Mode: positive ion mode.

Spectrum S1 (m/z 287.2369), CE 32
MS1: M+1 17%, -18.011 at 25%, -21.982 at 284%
m=71.0856 i=5 [C5H11+]
m=91.0544 i=4 [C7H7+]
m=105.0701 i=17 [C8H9+]
m=117.0700 i=9 [C9H9+]
m=119.0856 i=5 [C9H11+]
m=129.0700 i=4 [C10H9+]
m=131.0856 i=16 [C10H11+]
m=133.1014 i=7 [C10H13+]
m=143.0858 i=4 [C11H11+]
m=145.1015 i=7 [C11H13+]
m=147.1171 i=6 [C11H15+]
m=157.1020 i=9 [C12H13+]
m=159.1170 i=4 [C12H15+]
m=161.0971 i=6 [C11H13O+]
m=161.1330 i=4 [C12H17+]
m=171.1168 i=11 [C13H15+]
m=173.1327 i=5 [C13H17+]
m=175.1125 i=5 [C12H15O+]
m=185.1328 i=8 [C14H17+]
m=187.1481 i=6 [C14H19+]
m=189.1652 i=4
m=199.1480 i=6 [C15H19+ (loss of C5H12O)]
m=203.1796 i=8 [C15H23+ (loss of C5H8O)]
m=213.1645 i=5 [C16H21+ (loss of C4H10O)]
m=220.8849 i=5
m=243.2108 i=10 [C18H27+ (loss of C2H4O)]
m=269.2263 i=44 [C20H29+ (loss of H2O)]
m=287.2377 i=100 [C20H31O+ (precursor)]
Which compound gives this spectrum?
C20H31O+; most likely C20H32O2 as [M+H-H2O]+. No structure assigned. RT 16.3 min.

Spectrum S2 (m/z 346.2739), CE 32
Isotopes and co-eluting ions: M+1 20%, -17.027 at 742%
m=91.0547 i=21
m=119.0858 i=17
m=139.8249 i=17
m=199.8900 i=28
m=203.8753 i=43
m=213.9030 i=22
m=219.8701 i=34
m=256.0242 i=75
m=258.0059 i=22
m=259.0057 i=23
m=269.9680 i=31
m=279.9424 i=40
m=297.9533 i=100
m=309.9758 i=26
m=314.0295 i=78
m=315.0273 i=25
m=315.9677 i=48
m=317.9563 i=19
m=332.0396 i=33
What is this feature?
Ion formula probably C22H36NO2+. This scan alone may not settle the call. Much of the strong signal is not assigned to this ion. RT 16.3 min.

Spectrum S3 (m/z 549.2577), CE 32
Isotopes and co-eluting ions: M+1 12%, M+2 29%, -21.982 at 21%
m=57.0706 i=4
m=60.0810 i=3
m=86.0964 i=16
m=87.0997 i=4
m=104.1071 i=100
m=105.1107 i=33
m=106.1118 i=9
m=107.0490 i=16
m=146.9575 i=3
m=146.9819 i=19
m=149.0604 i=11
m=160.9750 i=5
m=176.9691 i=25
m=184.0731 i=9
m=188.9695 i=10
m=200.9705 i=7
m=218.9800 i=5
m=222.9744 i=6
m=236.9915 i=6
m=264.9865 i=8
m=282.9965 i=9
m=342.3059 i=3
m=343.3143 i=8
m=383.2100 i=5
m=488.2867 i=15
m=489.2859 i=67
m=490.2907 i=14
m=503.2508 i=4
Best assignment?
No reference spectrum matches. Formula: undetermined. Small ions: 107.0490 C7H7O+, 104.1071 C5H14NO+, 86.0964 C5H12N+. RT 16.3 min.

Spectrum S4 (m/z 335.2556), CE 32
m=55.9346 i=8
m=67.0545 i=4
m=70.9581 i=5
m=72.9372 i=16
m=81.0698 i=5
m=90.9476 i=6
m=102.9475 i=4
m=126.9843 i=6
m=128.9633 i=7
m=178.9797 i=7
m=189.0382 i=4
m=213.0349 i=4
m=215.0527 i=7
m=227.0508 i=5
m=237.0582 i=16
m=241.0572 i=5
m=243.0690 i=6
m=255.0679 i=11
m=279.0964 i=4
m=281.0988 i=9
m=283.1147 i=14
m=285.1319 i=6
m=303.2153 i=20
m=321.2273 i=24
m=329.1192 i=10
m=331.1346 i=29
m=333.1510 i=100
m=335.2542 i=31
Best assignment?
Ion formula probably C19H36NaO3+. This ion alone may not settle the call. The spectrum may be mixed. RT 16.3 min.

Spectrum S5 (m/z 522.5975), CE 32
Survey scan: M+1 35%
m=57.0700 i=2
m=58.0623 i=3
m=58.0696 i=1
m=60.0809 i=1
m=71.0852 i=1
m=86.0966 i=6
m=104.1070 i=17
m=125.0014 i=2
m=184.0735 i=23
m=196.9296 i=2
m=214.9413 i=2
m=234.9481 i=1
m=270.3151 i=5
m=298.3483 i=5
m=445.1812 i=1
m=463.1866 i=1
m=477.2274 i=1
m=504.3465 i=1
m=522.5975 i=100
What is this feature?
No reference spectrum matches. Formula: undetermined. Small ions: 104.1070 C5H14NO+, 86.0966 C5H12N+, 60.0809 C3H10N+, 57.0700 C4H9+. RT 16.3 min.

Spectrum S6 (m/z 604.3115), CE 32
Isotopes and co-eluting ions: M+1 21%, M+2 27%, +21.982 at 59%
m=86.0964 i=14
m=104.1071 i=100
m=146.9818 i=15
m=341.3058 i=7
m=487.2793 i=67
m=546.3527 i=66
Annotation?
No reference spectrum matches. Formula: undetermined. Small ions: 104.1071 C5H14NO+, 86.0964 C5H12N+. RT 16.3 min.

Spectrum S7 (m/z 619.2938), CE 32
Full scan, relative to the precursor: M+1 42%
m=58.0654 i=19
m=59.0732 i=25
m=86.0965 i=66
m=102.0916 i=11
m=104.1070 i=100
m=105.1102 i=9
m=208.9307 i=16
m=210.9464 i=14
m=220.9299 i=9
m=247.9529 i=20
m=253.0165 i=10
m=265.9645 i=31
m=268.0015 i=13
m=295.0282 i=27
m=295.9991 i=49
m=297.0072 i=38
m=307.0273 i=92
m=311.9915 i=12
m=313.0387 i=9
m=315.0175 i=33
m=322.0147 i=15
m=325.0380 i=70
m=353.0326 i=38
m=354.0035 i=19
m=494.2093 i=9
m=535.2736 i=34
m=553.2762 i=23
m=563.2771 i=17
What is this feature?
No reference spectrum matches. Formula: undetermined. Small ions: 104.1070 C5H14NO+, 102.0916 C5H12NO+, 86.0965 C5H12N+, 58.0654 C3H8N+. RT 16.3 min.

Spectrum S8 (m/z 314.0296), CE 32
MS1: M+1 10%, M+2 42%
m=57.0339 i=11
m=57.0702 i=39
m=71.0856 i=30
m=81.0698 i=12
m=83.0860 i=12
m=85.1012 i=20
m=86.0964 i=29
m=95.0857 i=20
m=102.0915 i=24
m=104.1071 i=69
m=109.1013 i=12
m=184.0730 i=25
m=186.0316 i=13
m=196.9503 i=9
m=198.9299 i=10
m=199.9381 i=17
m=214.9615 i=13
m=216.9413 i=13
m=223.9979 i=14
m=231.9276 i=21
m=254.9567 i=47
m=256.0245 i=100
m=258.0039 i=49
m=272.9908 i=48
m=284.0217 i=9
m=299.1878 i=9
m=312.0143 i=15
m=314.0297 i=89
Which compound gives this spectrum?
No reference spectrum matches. Formula: undetermined. Precursor loses C3H9N to 254.9567. Small ions: 109.1013 C8H13+, 104.1071 C5H14NO+, 102.0915 C5H12NO+, 95.0857 C7H11+, 86.0964 C5H12N+, 85.1012 C6H13+, 83.0860 C6H11+, 81.0698 C6H9+, 71.0856 C5H11+, 57.0702 C4H9+, 57.0339 C3H5O+. RT 16.3 min.

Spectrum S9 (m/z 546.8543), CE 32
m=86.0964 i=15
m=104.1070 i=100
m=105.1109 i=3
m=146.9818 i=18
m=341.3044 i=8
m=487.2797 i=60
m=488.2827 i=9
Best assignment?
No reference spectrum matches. Formula: undetermined. Small ions: 104.1070 C5H14NO+, 86.0964 C5H12N+. The spectrum may be mixed. RT 16.3 min.

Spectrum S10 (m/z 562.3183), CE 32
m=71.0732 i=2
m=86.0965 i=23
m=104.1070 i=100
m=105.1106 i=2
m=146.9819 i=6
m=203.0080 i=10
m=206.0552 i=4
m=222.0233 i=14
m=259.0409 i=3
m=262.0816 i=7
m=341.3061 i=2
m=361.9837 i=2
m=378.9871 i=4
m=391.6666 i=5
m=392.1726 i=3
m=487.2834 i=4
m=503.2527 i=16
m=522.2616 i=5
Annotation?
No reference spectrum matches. Formula: undetermined. Small ions: 104.1070 C5H14NO+, 86.0965 C5H12N+. RT 16.3 min.

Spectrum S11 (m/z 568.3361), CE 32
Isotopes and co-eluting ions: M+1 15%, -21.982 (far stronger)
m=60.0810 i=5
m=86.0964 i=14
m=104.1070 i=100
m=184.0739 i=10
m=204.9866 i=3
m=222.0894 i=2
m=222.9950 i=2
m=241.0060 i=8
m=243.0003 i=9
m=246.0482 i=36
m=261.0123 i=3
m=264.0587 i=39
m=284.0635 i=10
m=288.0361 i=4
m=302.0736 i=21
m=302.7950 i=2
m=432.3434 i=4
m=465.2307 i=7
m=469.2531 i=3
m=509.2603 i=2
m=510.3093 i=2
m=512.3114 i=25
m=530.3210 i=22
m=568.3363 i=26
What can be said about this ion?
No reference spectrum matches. Formula: undetermined. Small ions: 104.1070 C5H14NO+, 86.0964 C5H12N+. RT 16.3 min.

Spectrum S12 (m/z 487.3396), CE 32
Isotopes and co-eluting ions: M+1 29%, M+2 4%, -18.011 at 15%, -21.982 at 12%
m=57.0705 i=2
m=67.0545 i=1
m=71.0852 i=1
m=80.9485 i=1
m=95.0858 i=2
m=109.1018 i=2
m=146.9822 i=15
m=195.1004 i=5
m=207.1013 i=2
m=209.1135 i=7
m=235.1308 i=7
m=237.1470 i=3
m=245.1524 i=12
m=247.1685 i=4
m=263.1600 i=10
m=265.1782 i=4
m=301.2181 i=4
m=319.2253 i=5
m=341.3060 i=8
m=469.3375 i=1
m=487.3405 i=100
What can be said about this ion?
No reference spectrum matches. Formula: undetermined. Small ions: 95.0858 C7H11+, 71.0852 C5H11+, 67.0545 C5H7+. RT 16.3 min.

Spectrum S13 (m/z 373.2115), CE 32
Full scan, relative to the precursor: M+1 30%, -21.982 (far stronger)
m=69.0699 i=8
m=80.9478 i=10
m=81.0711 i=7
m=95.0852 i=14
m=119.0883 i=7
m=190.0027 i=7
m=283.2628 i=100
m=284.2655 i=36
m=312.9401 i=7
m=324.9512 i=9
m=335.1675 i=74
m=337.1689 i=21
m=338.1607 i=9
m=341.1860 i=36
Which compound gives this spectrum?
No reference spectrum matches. Formula: undetermined. Precursor loses CH4O to 341.1860. Small ions: 95.0852 C7H11+, 69.0699 C5H9+. RT 16.3 min.

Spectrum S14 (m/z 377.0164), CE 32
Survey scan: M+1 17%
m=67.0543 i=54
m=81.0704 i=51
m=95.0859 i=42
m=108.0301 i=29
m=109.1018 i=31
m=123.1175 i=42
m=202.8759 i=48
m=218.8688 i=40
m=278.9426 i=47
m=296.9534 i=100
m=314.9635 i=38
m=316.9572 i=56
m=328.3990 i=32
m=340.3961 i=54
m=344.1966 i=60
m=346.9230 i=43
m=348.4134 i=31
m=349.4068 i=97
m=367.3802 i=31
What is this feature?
Reads as inorganic or metal-containing ion. This scan alone may not settle the call. RT 16.3 min.

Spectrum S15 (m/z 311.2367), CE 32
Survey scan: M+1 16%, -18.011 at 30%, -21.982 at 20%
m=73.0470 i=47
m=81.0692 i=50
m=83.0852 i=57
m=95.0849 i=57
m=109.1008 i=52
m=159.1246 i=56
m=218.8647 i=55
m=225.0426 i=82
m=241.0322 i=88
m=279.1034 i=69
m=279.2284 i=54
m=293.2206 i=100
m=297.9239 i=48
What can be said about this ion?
Ion formula probably C22H31O+. This scan alone may not settle the call. RT 16.3 min.

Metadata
Sample origin: Homo sapiens
Acquired on: Thermo Q Exactive HF-X Orbitrap
Study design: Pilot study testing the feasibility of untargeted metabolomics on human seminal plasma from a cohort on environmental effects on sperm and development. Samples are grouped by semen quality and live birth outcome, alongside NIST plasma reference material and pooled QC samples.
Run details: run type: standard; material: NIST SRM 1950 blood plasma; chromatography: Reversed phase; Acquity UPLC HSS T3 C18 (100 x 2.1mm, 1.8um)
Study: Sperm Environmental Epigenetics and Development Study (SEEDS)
